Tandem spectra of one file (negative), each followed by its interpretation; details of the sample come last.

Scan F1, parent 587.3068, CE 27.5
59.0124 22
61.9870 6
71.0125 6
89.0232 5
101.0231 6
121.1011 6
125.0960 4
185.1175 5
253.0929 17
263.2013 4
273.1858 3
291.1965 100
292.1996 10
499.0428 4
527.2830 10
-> Tentative composition C29H47O12-. This spectrum alone may not be enough to confirm it. (p = 0.57).
Assigned peaks: 185.1175 = C10H17O3-; 253.0929 = C9H17O8-; 291.1965 = C18H27O3-

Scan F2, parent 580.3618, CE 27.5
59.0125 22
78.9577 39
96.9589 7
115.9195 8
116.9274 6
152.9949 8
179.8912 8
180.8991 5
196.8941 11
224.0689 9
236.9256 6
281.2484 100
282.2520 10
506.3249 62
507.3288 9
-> A weak lead: LPC 18:1, C26H52NO7P, [M+CH3COO]-. This spectrum alone may not be enough to confirm it. (p = 0.61).
Assigned peaks: 152.9949 = C3H6O5P-; 224.0689 = C7H15NO5P-; 281.2484 = C18H33O2-; 506.3249 = C25H49NO7P- (C3H6O2 lost)

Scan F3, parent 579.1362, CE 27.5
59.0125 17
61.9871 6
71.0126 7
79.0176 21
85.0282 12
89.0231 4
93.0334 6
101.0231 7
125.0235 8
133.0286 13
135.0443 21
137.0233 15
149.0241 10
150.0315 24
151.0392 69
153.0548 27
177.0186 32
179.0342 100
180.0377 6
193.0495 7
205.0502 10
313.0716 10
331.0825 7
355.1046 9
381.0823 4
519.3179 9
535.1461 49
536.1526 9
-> Losses from the precursor: CO2 to 535.1461. By mass alone: 150.0315 C6H4N3O2-, 149.0241 C8H5O3-.

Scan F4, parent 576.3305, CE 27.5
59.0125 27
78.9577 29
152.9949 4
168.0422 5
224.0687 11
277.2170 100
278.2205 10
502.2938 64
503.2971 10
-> Likely formula C26H48NO7P ([M+CH3COO]-, ion C28H51NO9P-). Likely class: Glycerophospholipids. (p = 0.85).
Assigned peaks: 152.9949 = C3H6O5P-; 224.0687 = C7H15NO5P-; 277.2170 = C18H29O2-; 502.2938 = C25H45NO7P- (C3H6O2 lost)

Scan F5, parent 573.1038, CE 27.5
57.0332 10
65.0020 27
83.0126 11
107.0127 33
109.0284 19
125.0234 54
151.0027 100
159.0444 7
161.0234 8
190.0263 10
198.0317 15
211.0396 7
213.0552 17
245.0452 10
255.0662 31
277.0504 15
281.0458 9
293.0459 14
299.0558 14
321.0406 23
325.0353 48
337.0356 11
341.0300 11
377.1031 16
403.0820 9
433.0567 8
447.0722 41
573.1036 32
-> The ion is C30H21O12-. (p = 1.00).
Assigned peaks: 159.0444 = C10H7O2-; 190.0263 = C10H6O4-•; 211.0396 = C13H7O3-; 213.0552 = C13H9O3-; 245.0452 = C13H9O5-; 255.0662 = C15H11O4-; 277.0504 = C17H9O4-; 281.0458 = C16H9O5-; 293.0459 = C17H9O5-; 299.0558 = C16H11O6-; 325.0353 = C17H9O7-; 341.0300 = C17H9O8-; 377.1031 = C22H17O6-; 403.0820 = C23H15O7-; 433.0567 = C23H13O9-; 447.0722 = C24H15O9-; 573.1036 = C30H21O12- precursor

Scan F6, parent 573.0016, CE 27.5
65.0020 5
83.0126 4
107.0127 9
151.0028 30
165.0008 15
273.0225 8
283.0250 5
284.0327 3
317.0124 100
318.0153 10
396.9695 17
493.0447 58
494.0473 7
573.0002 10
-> Losses from the precursor: SO3 to 493.0447, C6H8O6 to 396.9695.

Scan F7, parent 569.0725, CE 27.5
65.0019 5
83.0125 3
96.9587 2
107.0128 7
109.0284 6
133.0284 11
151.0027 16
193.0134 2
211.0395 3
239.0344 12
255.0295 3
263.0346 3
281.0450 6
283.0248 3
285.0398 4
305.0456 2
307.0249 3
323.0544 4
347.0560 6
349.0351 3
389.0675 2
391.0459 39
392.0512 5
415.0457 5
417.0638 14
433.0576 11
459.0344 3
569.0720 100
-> [M-H]- of C30H18O12; a weak lead is Philonotisflavone, O=c1cc(-c2ccc(O)c(O)c2-c2c(O)cc(O)c3c(=O)cc(-c4ccc(O)c(O)c4)oc23)oc2cc(O)cc(O)c12 or something close to it. (p = 0.51).
Candidates for C30H18O12 [M-H]-, with the chance of each: 0.07 Philonotisflavone, O=c1cc(-c2ccc(O)c(O)c2-c2c(O)cc(O)c3c(=O)cc(-c4ccc(O)c(O)c4)oc23)oc2cc(O)cc(O)c12; 0.04 Dicranolomin, O=c1cc(-c2ccc(O)c(O)c2-c2c(O)cc3oc(-c4ccc(O)c(O)c4)cc(=O)c3c2O)oc2cc(O)cc(O)c12; 0.89 something else
Assigned peaks: 193.0134 = C9H5O5-; 211.0395 = C13H7O3-; 281.0450 = C16H9O5-; 285.0398 = C15H9O6-; 347.0560 = C20H11O6-; 389.0675 = C22H13O7-; 391.0459 = C21H11O8-; 433.0576 = C23H13O9-; 569.0720 = C30H17O12- precursor

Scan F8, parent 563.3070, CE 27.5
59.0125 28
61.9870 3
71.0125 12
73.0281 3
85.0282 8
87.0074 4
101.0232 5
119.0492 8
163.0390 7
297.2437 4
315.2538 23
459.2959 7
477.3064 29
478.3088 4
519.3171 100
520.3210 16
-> Losses from the precursor: CO2 to 519.3171, C3H2O3 to 477.3064.

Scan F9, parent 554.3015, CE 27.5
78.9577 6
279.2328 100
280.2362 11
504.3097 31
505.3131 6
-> Probably LPC 18:2, C26H50NO7P, as [M+Cl]-. (p = 0.71).
Assigned peaks: 279.2328 = C18H31O2-

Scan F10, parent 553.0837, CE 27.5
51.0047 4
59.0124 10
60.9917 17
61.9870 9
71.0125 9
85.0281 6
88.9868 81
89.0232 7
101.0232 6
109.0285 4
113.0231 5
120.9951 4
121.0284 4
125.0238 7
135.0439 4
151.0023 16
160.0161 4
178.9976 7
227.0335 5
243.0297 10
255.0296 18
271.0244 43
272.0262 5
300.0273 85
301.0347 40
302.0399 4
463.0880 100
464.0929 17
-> Likely formula C23H22O16 ([M-H]-, ion C23H21O16-). (p = 0.73).
Assigned peaks: 125.0238 = C6H5O3-; 243.0297 = C13H7O5-; 300.0273 = C15H8O7-•; 301.0347 = C15H9O7-; 463.0880 = C21H19O12- (C2H2O4 lost)

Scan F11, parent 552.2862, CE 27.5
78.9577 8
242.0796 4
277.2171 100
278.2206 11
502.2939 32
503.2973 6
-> A weak lead: LPC 18:3, C26H48NO7P, [M+Cl]-. (p = 0.60).
Assigned peaks: 277.2171 = C18H29O2-

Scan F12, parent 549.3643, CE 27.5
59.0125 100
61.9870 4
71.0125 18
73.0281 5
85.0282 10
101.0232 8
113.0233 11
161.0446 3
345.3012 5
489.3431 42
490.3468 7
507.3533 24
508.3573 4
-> Losses from the precursor: C2H2O to 507.3533, C2H4O2 to 489.3431.

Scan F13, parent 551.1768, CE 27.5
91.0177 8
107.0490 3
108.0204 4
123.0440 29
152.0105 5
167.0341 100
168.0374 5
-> Unassigned.

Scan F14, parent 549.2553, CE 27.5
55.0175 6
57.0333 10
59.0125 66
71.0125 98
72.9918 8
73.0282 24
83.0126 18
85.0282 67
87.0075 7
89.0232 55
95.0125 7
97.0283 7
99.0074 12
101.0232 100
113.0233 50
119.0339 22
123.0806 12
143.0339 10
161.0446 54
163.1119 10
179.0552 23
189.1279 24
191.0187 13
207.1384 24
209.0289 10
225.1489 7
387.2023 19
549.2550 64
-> Tentative composition C25H41O13-. This spectrum alone may not be enough to confirm it.

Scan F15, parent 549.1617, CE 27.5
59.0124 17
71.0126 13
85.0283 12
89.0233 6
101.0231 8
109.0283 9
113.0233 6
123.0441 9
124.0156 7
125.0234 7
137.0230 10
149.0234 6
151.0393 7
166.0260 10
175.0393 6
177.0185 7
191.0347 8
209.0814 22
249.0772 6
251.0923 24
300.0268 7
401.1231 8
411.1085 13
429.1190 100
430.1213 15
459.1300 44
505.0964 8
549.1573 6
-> Likely formula C26H30O13 ([M-H]-, ion C26H29O13-). (p = 0.76).
Assigned peaks: 151.0393 = C8H7O3-; 175.0393 = C10H7O3-; 177.0185 = C9H5O4-; 191.0347 = C10H7O4-; 209.0814 = C11H13O4-; 249.0772 = C13H13O5-; 251.0923 = C13H15O5-; 401.1231 = C21H21O8-; 411.1085 = C22H19O8-; 429.1190 = C22H21O9-; 459.1300 = C23H23O10- (C3H6O3 lost); 549.1573 = C26H29O13- precursor

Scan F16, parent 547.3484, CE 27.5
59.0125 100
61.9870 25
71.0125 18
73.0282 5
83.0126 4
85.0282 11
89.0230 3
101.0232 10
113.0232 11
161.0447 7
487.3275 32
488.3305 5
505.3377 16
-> Losses from the precursor: C2H2O to 505.3377, C2H4O2 to 487.3275.

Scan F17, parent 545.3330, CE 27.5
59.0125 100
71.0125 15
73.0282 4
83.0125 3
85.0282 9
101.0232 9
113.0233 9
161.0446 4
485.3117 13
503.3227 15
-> Losses from the precursor: C2H2O to 503.3227, C2H4O2 to 485.3117.

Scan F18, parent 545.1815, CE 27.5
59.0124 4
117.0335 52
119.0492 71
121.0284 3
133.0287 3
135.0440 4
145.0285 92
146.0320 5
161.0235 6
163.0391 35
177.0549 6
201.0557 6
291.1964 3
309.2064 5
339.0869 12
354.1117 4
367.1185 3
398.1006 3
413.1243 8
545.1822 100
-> Unassigned.

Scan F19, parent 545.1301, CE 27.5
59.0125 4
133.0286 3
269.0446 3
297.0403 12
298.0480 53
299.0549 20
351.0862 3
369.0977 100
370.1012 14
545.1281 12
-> Likely formula C26H26O13 ([M-H]-, ion C26H25O13-). (p = 0.83).
Candidates for C26H26O13 [M-H]-, with the chance of each: 0.14 CC1(C)Oc2ccc(-c3oc4cc(O)cc(O)c4c(=O)c3OC3OC(C(=O)O)C(O)C(O)C3O)cc2CC1O; 0.09 CC1(C)Oc2ccc(-c3oc4cc(OC5OC(C(=O)O)C(O)C(O)C5O)cc(O)c4c(=O)c3O)cc2CC1O; 0.77 something else
Assigned peaks: 297.0403 = C16H9O6-; 298.0480 = C16H10O6-•; 369.0977 = C20H17O7-; 545.1281 = C26H25O13- precursor

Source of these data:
Organism listed for the study: Cyperus rotundus
Acquired on: Q Exactive
Data set: Reference metabolome of Cyperus rotundus, several tissues, redundant spectra removed
